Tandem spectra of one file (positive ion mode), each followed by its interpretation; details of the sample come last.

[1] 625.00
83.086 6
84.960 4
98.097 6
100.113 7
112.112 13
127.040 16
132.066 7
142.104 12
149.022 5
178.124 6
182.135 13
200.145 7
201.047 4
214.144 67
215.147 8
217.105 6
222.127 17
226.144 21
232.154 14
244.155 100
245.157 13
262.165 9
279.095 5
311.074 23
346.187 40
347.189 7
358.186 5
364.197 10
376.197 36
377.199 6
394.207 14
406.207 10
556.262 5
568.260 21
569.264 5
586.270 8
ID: Reads as inorganic or metal-containing ion. A better scan would help confirm this. Eluted at 2.3 min.

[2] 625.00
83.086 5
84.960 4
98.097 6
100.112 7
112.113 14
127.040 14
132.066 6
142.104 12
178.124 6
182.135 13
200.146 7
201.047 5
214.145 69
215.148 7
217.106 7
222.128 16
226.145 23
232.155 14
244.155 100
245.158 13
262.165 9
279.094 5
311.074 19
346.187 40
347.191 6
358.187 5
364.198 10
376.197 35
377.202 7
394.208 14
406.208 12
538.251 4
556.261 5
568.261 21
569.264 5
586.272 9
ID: Reads as inorganic or metal-containing ion. A better scan would help confirm this. Eluted at 2.3 min.

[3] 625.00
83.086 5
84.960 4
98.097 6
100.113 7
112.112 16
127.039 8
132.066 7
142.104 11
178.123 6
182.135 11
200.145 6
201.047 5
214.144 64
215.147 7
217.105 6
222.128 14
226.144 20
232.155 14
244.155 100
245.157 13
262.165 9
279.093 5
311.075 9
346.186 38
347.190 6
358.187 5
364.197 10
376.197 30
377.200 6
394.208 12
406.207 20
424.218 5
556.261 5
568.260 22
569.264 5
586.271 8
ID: Reads as inorganic or metal-containing ion. A better scan would help confirm this. Eluted at 2.3 min.

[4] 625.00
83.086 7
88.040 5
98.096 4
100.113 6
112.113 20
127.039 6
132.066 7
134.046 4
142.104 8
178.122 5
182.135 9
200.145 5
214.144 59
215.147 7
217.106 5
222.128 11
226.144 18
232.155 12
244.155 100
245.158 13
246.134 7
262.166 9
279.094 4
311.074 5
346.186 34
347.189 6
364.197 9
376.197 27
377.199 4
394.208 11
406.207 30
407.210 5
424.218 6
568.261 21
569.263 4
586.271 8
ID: Reads as inorganic or metal-containing ion. A better scan would help confirm this. Eluted at 2.3 min.

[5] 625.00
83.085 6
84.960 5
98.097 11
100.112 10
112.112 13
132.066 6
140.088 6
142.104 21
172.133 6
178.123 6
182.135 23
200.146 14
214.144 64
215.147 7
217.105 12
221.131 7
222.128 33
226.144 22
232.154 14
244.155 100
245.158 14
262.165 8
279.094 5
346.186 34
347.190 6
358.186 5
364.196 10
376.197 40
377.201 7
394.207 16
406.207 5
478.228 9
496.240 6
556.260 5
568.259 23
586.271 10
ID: Reads as inorganic or metal-containing ion. A better scan would help confirm this. Eluted at 2.3 min.

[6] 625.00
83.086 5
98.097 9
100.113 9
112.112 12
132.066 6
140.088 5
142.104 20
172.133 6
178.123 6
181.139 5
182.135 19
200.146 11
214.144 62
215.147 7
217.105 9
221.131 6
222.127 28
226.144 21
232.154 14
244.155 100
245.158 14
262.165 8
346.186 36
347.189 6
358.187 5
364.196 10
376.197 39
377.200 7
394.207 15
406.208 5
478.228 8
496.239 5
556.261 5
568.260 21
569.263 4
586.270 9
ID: Reads as inorganic or metal-containing ion. A better scan would help confirm this. Eluted at 2.3 min.

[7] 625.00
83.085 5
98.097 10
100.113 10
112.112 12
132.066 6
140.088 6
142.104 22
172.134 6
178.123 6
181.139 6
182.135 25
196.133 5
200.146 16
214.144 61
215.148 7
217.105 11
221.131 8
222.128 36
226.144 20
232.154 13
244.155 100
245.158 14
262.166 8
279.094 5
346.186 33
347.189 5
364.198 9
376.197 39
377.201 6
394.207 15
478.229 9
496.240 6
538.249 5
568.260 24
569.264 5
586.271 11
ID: Reads as inorganic or metal-containing ion. A better scan would help confirm this. Eluted at 2.3 min.

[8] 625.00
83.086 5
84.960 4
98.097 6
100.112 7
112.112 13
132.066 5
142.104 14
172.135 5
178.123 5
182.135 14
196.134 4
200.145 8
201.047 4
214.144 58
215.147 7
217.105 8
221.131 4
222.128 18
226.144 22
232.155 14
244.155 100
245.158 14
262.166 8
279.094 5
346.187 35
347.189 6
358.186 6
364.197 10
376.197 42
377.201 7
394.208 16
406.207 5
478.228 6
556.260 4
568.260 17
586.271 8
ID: Reads as inorganic or metal-containing ion. A better scan would help confirm this. Eluted at 2.3 min.

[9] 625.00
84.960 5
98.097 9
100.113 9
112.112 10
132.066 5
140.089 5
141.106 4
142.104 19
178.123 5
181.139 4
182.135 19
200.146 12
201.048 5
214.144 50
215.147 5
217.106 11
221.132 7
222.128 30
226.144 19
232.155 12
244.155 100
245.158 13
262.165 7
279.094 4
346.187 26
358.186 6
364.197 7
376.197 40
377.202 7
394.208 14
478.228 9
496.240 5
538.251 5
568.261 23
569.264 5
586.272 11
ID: Reads as inorganic or metal-containing ion. A better scan would help confirm this. Eluted at 2.3 min.

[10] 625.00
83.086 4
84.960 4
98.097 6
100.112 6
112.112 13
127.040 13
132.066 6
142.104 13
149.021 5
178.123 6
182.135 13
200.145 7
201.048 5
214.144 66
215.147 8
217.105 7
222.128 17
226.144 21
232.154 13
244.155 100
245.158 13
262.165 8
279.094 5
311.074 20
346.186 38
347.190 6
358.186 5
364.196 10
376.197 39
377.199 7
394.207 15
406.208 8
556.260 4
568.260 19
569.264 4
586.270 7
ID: Reads as inorganic or metal-containing ion. A better scan would help confirm this. Eluted at 2.3 min.

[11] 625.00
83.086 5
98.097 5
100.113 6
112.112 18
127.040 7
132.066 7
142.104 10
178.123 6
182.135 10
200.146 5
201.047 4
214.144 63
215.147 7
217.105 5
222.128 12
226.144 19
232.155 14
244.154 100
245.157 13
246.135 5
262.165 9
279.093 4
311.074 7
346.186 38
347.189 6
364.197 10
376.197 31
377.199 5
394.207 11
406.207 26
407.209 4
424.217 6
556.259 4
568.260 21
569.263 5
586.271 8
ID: Reads as inorganic or metal-containing ion. A better scan would help confirm this. Eluted at 2.3 min.

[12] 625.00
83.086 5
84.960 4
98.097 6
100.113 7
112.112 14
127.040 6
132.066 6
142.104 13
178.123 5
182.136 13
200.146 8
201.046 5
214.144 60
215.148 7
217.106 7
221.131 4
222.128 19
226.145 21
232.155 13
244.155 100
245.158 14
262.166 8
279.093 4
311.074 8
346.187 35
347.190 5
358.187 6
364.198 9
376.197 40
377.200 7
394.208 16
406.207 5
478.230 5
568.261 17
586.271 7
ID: Reads as inorganic or metal-containing ion. A better scan would help confirm this. Eluted at 2.3 min.

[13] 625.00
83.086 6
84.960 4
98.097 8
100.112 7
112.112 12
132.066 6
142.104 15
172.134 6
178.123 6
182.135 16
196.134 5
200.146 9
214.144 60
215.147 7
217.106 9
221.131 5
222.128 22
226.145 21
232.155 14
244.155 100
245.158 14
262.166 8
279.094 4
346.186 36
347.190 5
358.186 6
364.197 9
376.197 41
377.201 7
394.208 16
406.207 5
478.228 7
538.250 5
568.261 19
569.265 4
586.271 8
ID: Reads as inorganic or metal-containing ion. A better scan would help confirm this. Eluted at 2.3 min.

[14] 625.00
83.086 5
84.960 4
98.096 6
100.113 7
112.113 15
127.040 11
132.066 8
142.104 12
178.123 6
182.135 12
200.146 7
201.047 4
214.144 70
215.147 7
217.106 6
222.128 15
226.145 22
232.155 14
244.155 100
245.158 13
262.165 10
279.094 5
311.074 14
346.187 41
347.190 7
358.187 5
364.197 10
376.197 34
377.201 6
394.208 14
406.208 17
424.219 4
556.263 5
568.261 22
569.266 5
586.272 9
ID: Reads as inorganic or metal-containing ion. A better scan would help confirm this. Eluted at 2.3 min.

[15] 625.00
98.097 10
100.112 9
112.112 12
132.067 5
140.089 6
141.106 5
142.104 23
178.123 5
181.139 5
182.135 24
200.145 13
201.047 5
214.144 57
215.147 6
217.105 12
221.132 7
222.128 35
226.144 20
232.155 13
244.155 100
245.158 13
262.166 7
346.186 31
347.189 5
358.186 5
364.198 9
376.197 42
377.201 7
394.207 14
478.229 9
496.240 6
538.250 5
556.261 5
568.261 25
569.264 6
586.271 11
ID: Reads as inorganic or metal-containing ion. A better scan would help confirm this. Eluted at 2.3 min.

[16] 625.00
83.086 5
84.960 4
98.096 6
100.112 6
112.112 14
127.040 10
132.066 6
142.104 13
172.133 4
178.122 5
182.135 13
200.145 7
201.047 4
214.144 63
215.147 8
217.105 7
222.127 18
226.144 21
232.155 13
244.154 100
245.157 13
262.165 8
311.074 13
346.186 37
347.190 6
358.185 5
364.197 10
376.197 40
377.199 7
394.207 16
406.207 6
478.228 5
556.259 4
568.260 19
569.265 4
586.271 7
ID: Reads as inorganic or metal-containing ion. A better scan would help confirm this. Eluted at 2.3 min.

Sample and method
Source given for the study: cover crops
Preparation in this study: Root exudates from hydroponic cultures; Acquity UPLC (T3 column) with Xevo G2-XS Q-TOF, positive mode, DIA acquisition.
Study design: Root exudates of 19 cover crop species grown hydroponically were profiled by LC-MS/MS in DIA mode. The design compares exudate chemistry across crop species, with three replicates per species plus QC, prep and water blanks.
This injection: method: UPLC T3 column, positive mode, Q-TOF DIA; material: root exudate; setting: hydroponic
Project: CoverCrop RootExudates LCMS/MS DIA
